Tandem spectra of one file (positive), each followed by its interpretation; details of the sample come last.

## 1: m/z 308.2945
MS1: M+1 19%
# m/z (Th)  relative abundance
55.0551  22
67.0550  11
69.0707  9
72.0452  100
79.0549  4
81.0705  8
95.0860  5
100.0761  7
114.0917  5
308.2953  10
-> Tentatively the lipid FA 18:2 amide of dimethylamine (C20H37NO, [M+H]+). Elutes at 698 s. Energy setting: 60.
Assigned peaks: 308.2953 C20H38NO+ (precursor); 114.0917 C6H12NO+; 100.0761 C5H10NO+; 95.0860 C7H11+; 81.0705 C6H9+; 79.0549 C6H7+; 72.0452 C3H6NO+; 69.0707 C5H9+; 67.0550 C5H7+; 55.0551 C4H7+

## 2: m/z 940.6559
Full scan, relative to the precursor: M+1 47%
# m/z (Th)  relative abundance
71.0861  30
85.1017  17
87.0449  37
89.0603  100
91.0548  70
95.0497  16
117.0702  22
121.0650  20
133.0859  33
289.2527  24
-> Low-mass fragments fit 121.0650 C8H9O+, 117.0702 C9H9+, 95.0497 C6H7O+, 91.0548 C7H7+, 89.0603 C4H9O2+, 87.0449 C4H7O2+, 85.1017 C6H13+, 71.0861 C5H11+. Often a marker: 91.0548 (benzyl or tropylium), 89.0603 (polyethylene glycol unit); isomers are possible. Elutes at 657 s. Energy setting: 60.

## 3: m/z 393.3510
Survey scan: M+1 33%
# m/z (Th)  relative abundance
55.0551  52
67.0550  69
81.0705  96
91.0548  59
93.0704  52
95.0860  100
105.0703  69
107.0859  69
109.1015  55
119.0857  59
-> Ion formula probably C29H45+. Elutes at 700 s. Energy setting: 60.
Assigned peaks: 119.0857 C9H11+; 109.1015 C8H13+; 107.0859 C8H11+; 105.0703 C8H9+; 95.0860 C7H11+; 93.0704 C7H9+; 91.0548 C7H7+; 81.0705 C6H9+; 67.0550 C5H7+; 55.0551 C4H7+

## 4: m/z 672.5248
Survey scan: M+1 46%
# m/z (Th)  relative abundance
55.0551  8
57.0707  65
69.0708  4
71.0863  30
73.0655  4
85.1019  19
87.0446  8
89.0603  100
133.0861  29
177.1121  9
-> [M+NH4]+ of C34H70O11; a weak lead is CCCCCCCCCCCCCCOCCOCCOCCOCCOCCOCCOCCOCCOCCOCCO or something close to it. Class: Organooxygen compounds. Elutes at 687 s. Energy setting: 60.
Candidates for C34H70O11 [M+NH4]+, with the chance of each: CCCCCCCCCCCCCCOCCOCCOCCOCCOCCOCCOCCOCCOCCOCCO 0.60; other 0.40
Assigned peaks: 177.1121 C8H17O4+; 133.0861 C6H13O3+; 89.0603 C4H9O2+; 87.0446 C4H7O2+; 85.1019 C6H13+; 73.0655 C4H9O+; 71.0863 C5H11+; 57.0707 C4H9+; 55.0551 C4H7+

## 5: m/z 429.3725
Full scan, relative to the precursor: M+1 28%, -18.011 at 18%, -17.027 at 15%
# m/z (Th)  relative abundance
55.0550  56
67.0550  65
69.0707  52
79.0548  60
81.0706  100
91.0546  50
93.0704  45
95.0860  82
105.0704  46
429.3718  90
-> Formula candidates: C29H49O2+ (score 0.95, explains 79%). If C29H49O2+: fragment formulas: 105.0704 C8H9+, 95.0860 C7H11+, 93.0704 C7H9+, 91.0546 C7H7+, 81.0706 C6H9+, 79.0548 C6H7+, 69.0707 C5H9+, 67.0550 C5H7+, 55.0550 C4H7+. Elutes at 694 s. Energy setting: 60.

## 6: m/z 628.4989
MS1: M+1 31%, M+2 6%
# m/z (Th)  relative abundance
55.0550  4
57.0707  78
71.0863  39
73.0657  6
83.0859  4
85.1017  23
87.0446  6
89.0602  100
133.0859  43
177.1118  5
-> [M+NH4]+ of C32H66O10; a weak lead is CCCCCCCCCCCCCCOCCOCCOCCOCCOCCOCCOCCOCCOCCO or something close to it. Elutes at 689 s. Energy setting: 60.
Candidates for C32H66O10 [M+NH4]+, with the chance of each: CCCCCCCCCCCCCCOCCOCCOCCOCCOCCOCCOCCOCCOCCO 0.55; CCCCCCCCCCCCOCCCCOCCOCCOCCOCCOCCOCCOCCOCCO 0.03; other 0.42
Assigned peaks: 133.0859 C6H13O3+; 89.0602 C4H9O2+; 87.0446 C4H7O2+; 85.1017 C6H13+; 73.0657 C4H9O+; 71.0863 C5H11+; 57.0707 C4H9+

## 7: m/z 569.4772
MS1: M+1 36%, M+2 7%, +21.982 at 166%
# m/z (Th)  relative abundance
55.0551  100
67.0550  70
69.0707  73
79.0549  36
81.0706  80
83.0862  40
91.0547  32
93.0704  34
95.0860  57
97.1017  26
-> Ion formula probably C34H65O6+. Elutes at 681 s. Energy setting: 60.
Assigned peaks: 97.1017 C7H13+; 95.0860 C7H11+; 93.0704 C7H9+; 91.0547 C7H7+; 83.0862 C6H11+; 81.0706 C6H9+; 79.0549 C6H7+; 69.0707 C5H9+; 67.0550 C5H7+; 55.0551 C4H7+

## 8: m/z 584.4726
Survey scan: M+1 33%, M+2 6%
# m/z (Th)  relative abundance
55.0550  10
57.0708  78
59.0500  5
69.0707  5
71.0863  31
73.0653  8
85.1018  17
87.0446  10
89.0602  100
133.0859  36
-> [M+NH4]+ of C30H62O9; a weak lead is CCCCCCCCCCCCCCOCCOCCOCCOCCOCCOCCOCCOCCO or something close to it. Class: Organooxygen compounds. Elutes at 694 s. Energy setting: 60.
Candidates for C30H62O9 [M+NH4]+, with the chance of each: CCCCCCCCCCCCCCOCCOCCOCCOCCOCCOCCOCCOCCO 0.60; other 0.40
Assigned peaks: 133.0859 C6H13O3+; 89.0602 C4H9O2+; 87.0446 C4H7O2+; 85.1018 C6H13+; 73.0653 C4H9O+; 71.0863 C5H11+; 69.0707 C5H9+; 59.0500 C3H7O+; 57.0708 C4H9+; 55.0550 C4H7+

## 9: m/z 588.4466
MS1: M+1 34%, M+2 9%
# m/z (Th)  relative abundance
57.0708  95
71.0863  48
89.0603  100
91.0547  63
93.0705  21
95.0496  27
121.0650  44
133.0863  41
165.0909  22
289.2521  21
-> [M+NH4]+ of C32H58O8; a weak lead is CCCCCCCCCCCCc1ccc(OCCOCCOCCOCCOCCOCCOCCO)cc1 or something close to it. Elutes at 683 s. Energy setting: 60.
Candidates for C32H58O8 [M+NH4]+, with the chance of each: CCCCCCCCCCCCc1ccc(OCCOCCOCCOCCOCCOCCOCCO)cc1 0.09; CCCCCCCCCCC(C)c1ccc(OCCOCCOCCOCCOCCOCCOCCO)cc1 (in silico) 0.03; other 0.88
Assigned peaks: 165.0909 C10H13O2+; 121.0650 C8H9O+; 95.0496 C6H7O+; 93.0705 C7H9+; 91.0547 C7H7+; 71.0863 C5H11+; 57.0708 C4H9+

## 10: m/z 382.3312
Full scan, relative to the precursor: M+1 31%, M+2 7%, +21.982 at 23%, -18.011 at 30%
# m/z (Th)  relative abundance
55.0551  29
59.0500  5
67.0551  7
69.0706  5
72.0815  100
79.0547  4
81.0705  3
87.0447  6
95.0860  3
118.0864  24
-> Probably FA 18:1 amide of valine, C23H43NO3, as [M+H]+. Elutes at 689 s. Energy setting: 60.
Assigned peaks: 118.0864 C5H12NO2+; 87.0447 C4H7O2+; 72.0815 C4H10N+; 69.0706 C5H9+; 67.0551 C5H7+; 59.0500 C3H7O+; 55.0551 C4H7+

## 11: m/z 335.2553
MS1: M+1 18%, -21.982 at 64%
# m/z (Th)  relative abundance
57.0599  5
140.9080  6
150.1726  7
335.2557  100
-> Composition C19H36NaO3+; not identified further. Another ion of the same compound would help confirm this. Elutes at 687 s. Energy setting: 60.

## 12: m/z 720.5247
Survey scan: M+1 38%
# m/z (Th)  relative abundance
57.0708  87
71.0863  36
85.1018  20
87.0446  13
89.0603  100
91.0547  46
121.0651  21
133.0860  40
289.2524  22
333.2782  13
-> C38H74NO11+; most likely C38H70O11 as [M+NH4]+. No structure assigned. Elutes at 670 s. Energy setting: 60.
Candidates for C38H70O11 [M+NH4]+, with the chance of each: CCCCCCCCCCCCc1ccc(OCCOCCOCCOCCOCCOCCOCCOCCOCCOCCO)cc1 (in silico) 0.17; other 0.83
Assigned peaks: 121.0651 C8H9O+; 91.0547 C7H7+; 87.0446 C4H7O2+; 85.1018 C6H13+; 71.0863 C5H11+; 57.0708 C4H9+

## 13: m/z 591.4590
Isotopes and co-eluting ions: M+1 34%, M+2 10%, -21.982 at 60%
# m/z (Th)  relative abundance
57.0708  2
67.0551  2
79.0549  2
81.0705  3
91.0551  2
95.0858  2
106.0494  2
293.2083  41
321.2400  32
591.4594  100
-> Ion formula probably C34H64NaO6+. Another ion of the same compound would help confirm this. Elutes at 681 s. Energy setting: 60.

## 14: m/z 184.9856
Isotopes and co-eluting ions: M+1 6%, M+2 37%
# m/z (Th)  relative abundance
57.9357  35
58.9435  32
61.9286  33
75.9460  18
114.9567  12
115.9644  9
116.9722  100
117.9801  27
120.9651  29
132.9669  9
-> Likely inorganic or metal-containing ion. Elutes at 642 s. Energy setting: 60.

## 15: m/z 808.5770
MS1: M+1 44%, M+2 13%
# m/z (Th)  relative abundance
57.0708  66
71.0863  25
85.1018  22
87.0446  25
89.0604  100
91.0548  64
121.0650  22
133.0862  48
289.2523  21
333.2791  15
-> C42H82NO13+; most likely C42H78O13 as [M+NH4]+. No structure assigned. Elutes at 672 s. Energy setting: 60.
Candidates for C42H78O13 [M+NH4]+, with the chance of each: CCCCCCCCCCCCc1ccc(OCCOCCOCCOCCOCCOCCOCCOCCOCCOCCOCCOCCO)cc1 (in silico) 0.15; CC(C)CCCCC(CC(C)C)c1ccc(OCCOCCOCCOCCOCCOCCOCCOCCOCCOCCOCCOCCO)cc1 0.08; other 0.77
Assigned peaks: 333.2791 C22H37O2+; 133.0862 C6H13O3+; 121.0650 C8H9O+; 91.0548 C7H7+; 89.0604 C4H9O2+; 87.0446 C4H7O2+; 85.1018 C6H13+; 71.0863 C5H11+; 57.0708 C4H9+

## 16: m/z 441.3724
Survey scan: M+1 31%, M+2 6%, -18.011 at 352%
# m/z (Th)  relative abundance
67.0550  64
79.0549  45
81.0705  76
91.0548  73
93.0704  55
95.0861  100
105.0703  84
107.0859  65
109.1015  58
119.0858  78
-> C30H49O2+; most likely C30H48O2 as [M+H]+. No structure assigned. Class: Prenol lipids. Elutes at 651 s. Energy setting: 60.
Candidates for C30H48O2 [M+H]+, with the chance of each: Soyaspongenol C, CC1(C)C=CC2(C)CCC3(C)C(=CCC4C5(C)CCC(O)C(C)(CO)C5CCC43C)C2C1 0.08; betulone, C=C(C)C1CCC2(CO)CCC3(C)C(CCC4C5(C)CCC(=O)C(C)(C)C5CCC43C)C12 0.08; allobetulone, CC1(C)CCC23CCC4(C)C(CCC5C6(C)CCC(=O)C(C)(C)C6CCC54C)C2C1OC3 0.06; other 0.78
Assigned peaks: 119.0858 C9H11+; 109.1015 C8H13+; 107.0859 C8H11+; 105.0703 C8H9+; 95.0861 C7H11+; 93.0704 C7H9+; 91.0548 C7H7+; 81.0705 C6H9+; 79.0549 C6H7+; 67.0550 C5H7+

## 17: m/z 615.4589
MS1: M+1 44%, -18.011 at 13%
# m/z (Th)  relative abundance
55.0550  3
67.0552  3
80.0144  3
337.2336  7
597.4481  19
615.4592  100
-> Ion formula probably C36H64NaO6+. A better scan would help confirm this. Elutes at 702 s. Energy setting: 60.

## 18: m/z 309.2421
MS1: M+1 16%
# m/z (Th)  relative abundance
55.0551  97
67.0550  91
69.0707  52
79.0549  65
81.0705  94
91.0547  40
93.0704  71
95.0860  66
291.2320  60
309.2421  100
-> Tentatively the lipid FA 18:3;O methyl ester (C19H32O3, [M+H]+). Elutes at 642 s. Energy setting: 60.
Assigned peaks: 309.2421 C19H33O3+ (precursor); 291.2320 C19H31O2+ (H2O lost); 95.0860 C7H11+; 93.0704 C7H9+; 91.0547 C7H7+; 81.0705 C6H9+; 79.0549 C6H7+; 69.0707 C5H9+; 67.0550 C5H7+; 55.0551 C4H7+

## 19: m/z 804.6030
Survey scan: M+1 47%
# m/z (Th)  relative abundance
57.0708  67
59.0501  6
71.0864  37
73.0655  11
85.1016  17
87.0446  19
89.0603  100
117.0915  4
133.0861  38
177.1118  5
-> [M+NH4]+ of C40H82O14; a weak lead is CCCCCCCCCCCCCCOCCOCCOCCOCCOCCOCCOCCOCCOCCOCCOCCOCCOCCO or something close to it. Elutes at 681 s. Energy setting: 60.
Candidates for C40H82O14 [M+NH4]+, with the chance of each: CCCCCCCCCCCCCCOCCOCCOCCOCCOCCOCCOCCOCCOCCOCCOCCOCCOCCO 0.51; other 0.49
Assigned peaks: 133.0861 C6H13O3+; 117.0915 C6H13O2+; 89.0603 C4H9O2+; 87.0446 C4H7O2+; 85.1016 C6H13+; 73.0655 C4H9O+; 71.0864 C5H11+; 59.0501 C3H7O+; 57.0708 C4H9+

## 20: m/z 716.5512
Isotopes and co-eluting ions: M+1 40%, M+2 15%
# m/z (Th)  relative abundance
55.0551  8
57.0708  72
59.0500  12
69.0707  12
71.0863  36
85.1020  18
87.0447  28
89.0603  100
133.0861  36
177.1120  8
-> [M+NH4]+ of C36H74O12; a weak lead is CCCCCCCCCCCCCCOCCOCCOCCOCCOCCOCCOCCOCCOCCOCCOCCO or something close to it. Class: Organooxygen compounds. Elutes at 685 s. Energy setting: 60.
Candidates for C36H74O12 [M+NH4]+, with the chance of each: CCCCCCCCCCCCCCOCCOCCOCCOCCOCCOCCOCCOCCOCCOCCOCCO 0.56; other 0.44
Assigned peaks: 177.1120 C8H17O4+; 133.0861 C6H13O3+; 89.0603 C4H9O2+; 87.0447 C4H7O2+; 85.1020 C6H13+; 71.0863 C5H11+; 69.0707 C5H9+; 59.0500 C3H7O+; 57.0708 C4H9+; 55.0551 C4H7+

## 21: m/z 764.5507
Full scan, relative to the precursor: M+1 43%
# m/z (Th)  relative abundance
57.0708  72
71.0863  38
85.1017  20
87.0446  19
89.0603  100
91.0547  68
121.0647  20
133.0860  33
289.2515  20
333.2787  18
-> C40H78NO12+; most likely C40H74O12 as [M+NH4]+. No structure assigned. Elutes at 676 s. Energy setting: 60.
Candidates for C40H74O12 [M+NH4]+, with the chance of each: CCCCCCCCCCCCc1ccc(OCCOCCOCCOCCOCCOCCOCCOCCOCCOCCOCCO)cc1 (in silico) 0.15; other 0.85
Assigned peaks: 133.0860 C6H13O3+; 121.0647 C8H9O+; 91.0547 C7H7+; 89.0603 C4H9O2+; 87.0446 C4H7O2+; 85.1017 C6H13+; 71.0863 C5H11+; 57.0708 C4H9+

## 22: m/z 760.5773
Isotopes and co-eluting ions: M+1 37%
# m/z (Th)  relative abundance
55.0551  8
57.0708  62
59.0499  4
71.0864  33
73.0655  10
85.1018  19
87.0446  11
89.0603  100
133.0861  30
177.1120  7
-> [M+NH4]+ of C38H78O13; a weak lead is CCCCCCCCCCCCCCOCCOCCOCCOCCOCCOCCOCCOCCOCCOCCOCCOCCO or something close to it. Class: Organooxygen compounds. Elutes at 683 s. Energy setting: 60.
Candidates for C38H78O13 [M+NH4]+, with the chance of each: CCCCCCCCCCCCCCOCCOCCOCCOCCOCCOCCOCCOCCOCCOCCOCCOCCO 0.52; other 0.48
Assigned peaks: 177.1120 C8H17O4+; 133.0861 C6H13O3+; 89.0603 C4H9O2+; 87.0446 C4H7O2+; 85.1018 C6H13+; 73.0655 C4H9O+; 71.0864 C5H11+; 59.0499 C3H7O+; 57.0708 C4H9+; 55.0551 C4H7+

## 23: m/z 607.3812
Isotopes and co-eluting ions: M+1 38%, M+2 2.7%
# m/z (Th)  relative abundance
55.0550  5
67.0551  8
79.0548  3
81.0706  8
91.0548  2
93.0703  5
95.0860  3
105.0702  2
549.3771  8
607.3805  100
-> C32H56NaO9+; most likely C32H56O9 as [M+Na]+. No structure assigned. Another ion of the same compound would help confirm this. Elutes at 664 s. Energy setting: 60.
Assigned peaks: 607.3805 C32H56NaO9+ (precursor); 549.3771 C30H54NaO7+ (C2H2O2 lost); 105.0702 C8H9+; 95.0860 C7H11+; 93.0703 C7H9+; 91.0548 C7H7+; 81.0706 C6H9+; 79.0548 C6H7+; 67.0551 C5H7+; 55.0550 C4H7+

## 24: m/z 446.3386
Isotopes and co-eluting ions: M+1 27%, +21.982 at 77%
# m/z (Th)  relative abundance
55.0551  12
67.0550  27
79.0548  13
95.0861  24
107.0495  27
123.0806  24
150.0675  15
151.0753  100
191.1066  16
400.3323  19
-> Low-mass fragments fit 123.0806 C8H11O+, 107.0495 C7H7O+, 95.0861 C7H11+, 79.0548 C6H7+. Elutes at 696 s. Energy setting: 60.

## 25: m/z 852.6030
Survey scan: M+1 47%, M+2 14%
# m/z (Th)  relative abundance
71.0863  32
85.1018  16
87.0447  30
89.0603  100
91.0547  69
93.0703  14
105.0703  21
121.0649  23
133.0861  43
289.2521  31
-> Ion formula probably C44H86NO14+. Elutes at 670 s. Energy setting: 60.
Candidates for C44H82O14 [M+NH4]+, with the chance of each: CCCCCCCCCCCCc1ccc(OCCOCCOCCOCCOCCOCCOCCOCCOCCOCCOCCOCCOCCO)cc1 (in silico) 0.19; other 0.81
Assigned peaks: 133.0861 C6H13O3+; 121.0649 C8H9O+; 105.0703 C8H9+; 93.0703 C7H9+; 91.0547 C7H7+; 89.0603 C4H9O2+; 87.0447 C4H7O2+; 85.1018 C6H13+; 71.0863 C5H11+

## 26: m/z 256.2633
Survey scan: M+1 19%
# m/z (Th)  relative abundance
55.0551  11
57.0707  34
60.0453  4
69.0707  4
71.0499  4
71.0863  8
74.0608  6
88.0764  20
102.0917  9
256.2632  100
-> [M+H]+ of C16H33NO; probably Palmitamide, CCCCCCCCCCCCCCCC(N)=O or a near isomer. Elutes at 642 s. Energy setting: 60.
Candidates for C16H33NO [M+H]+, with the chance of each: Palmitamide, CCCCCCCCCCCCCCCC(N)=O 0.85; other 0.15
Assigned peaks: 256.2632 C16H34NO+ (precursor); 102.0917 C5H12NO+; 88.0764 C4H10NO+; 74.0608 C3H8NO+; 71.0863 C5H11+; 71.0499 C4H7O+; 69.0707 C5H9+; 60.0453 C2H6NO+; 57.0707 C4H9+; 55.0551 C4H7+

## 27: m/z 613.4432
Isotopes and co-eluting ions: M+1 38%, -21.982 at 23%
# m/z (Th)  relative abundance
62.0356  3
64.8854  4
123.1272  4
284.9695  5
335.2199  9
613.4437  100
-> Ion formula probably C36H62NaO6+. Elutes at 704 s. Energy setting: 60.

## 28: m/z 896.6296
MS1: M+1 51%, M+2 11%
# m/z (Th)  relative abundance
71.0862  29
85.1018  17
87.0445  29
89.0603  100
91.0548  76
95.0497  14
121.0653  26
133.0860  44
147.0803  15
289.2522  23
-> Low-mass fragments fit 133.0860 C6H13O3+, 121.0653 C8H9O+, 95.0497 C6H7O+, 91.0548 C7H7+, 89.0603 C4H9O2+, 87.0445 C4H7O2+, 85.1018 C6H13+, 71.0862 C5H11+. Often a marker: 133.0860 (polyethylene glycol unit), 91.0548 (benzyl or tropylium), 89.0603 (polyethylene glycol unit); isomers are possible. Elutes at 665 s. Energy setting: 60.

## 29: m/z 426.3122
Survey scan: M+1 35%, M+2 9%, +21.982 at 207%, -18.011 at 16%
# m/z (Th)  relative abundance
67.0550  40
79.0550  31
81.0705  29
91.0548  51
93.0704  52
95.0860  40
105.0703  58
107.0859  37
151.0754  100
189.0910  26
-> Low-mass fragments fit 107.0859 C8H11+, 105.0703 C8H9+, 95.0860 C7H11+, 93.0704 C7H9+, 91.0548 C7H7+, 81.0705 C6H9+, 79.0550 C6H7+. Often a marker: 91.0548 (benzyl or tropylium); isomers are possible. Elutes at 646 s. Energy setting: 60.

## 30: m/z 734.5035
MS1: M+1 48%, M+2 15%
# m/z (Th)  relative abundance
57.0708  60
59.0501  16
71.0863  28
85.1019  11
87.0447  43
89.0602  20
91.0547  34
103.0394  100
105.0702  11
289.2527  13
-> C38H72NO12+; most likely C38H68O12 as [M+NH4]+. No structure assigned. Elutes at 655 s. Energy setting: 60.
Candidates for C38H68O12 [M+NH4]+, with the chance of each: CCCCCCCCCCCCc1ccc(OCCOCCOCCOCCOCCOCCOCCOCCOCCOCC(=O)O)cc1 (in silico) 0.19; other 0.81
Assigned peaks: 289.2527 C20H33O+; 105.0702 C8H9+; 103.0394 C4H7O3+; 91.0547 C7H7+; 89.0602 C4H9O2+; 87.0447 C4H7O2+; 85.1019 C6H13+; 71.0863 C5H11+; 59.0501 C3H7O+; 57.0708 C4H9+

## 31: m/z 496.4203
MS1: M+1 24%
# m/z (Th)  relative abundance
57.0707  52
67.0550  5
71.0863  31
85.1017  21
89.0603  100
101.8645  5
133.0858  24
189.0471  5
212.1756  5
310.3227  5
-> [M+NH4]+ of C26H54O7; a weak lead is 3,6,9,12,15,18-Hexaoxadotriacontan-1-ol, CCCCCCCCCCCCCCOCCOCCOCCOCCOCCOCCO or something close to it. Class: Organooxygen compounds. Elutes at 700 s. Energy setting: 60.
Candidates for C26H54O7 [M+NH4]+, with the chance of each: 3,6,9,12,15,18-Hexaoxadotriacontan-1-ol, CCCCCCCCCCCCCCOCCOCCOCCOCCOCCOCCO 0.56; other 0.44
Assigned peaks: 85.1017 C6H13+; 71.0863 C5H11+; 67.0550 C5H7+; 57.0707 C4H9+

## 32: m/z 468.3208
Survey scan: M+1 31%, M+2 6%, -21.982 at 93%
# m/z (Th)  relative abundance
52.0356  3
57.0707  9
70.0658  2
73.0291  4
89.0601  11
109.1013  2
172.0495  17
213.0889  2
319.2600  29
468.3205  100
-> Low-mass fragments fit 109.1013 C8H13+, 89.0601 C4H9O2+, 73.0291 C3H5O2+, 70.0658 C4H8N+. Often a marker: 89.0601 (polyethylene glycol unit); isomers are possible. Elutes at 698 s. Energy setting: 60.

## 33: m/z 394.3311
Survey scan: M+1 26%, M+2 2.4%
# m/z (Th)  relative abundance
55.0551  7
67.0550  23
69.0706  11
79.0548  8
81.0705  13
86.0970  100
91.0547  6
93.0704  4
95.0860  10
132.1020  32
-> Ion formula probably C24H44NO3+. The call may need more than this one scan. Elutes at 653 s. Energy setting: 60.
Assigned peaks: 132.1020 C6H14NO2+; 95.0860 C7H11+; 93.0704 C7H9+; 91.0547 C7H7+; 86.0970 C5H12N+; 81.0705 C6H9+; 79.0548 C6H7+; 69.0706 C5H9+; 67.0550 C5H7+; 55.0551 C4H7+

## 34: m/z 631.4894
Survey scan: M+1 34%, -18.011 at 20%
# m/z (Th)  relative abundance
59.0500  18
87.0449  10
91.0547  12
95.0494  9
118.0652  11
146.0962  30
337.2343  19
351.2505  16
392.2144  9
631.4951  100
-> Low-mass fragments fit 118.0652 C8H8N+, 95.0494 C6H7O+, 91.0547 C7H7+, 87.0449 C4H7O2+. Often a marker: 91.0547 (benzyl or tropylium); isomers are possible. Elutes at 713 s. Energy setting: 60.

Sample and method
Source: Rattus norvegicus
Acquired on: Thermo Q Exactive Orbitrap
Material: feces
Dose: 100 mg/kg body weight
Time: 2 weeks
Health: CCl4-induced liver fibrosis
This injection: sample source: Sily
Project: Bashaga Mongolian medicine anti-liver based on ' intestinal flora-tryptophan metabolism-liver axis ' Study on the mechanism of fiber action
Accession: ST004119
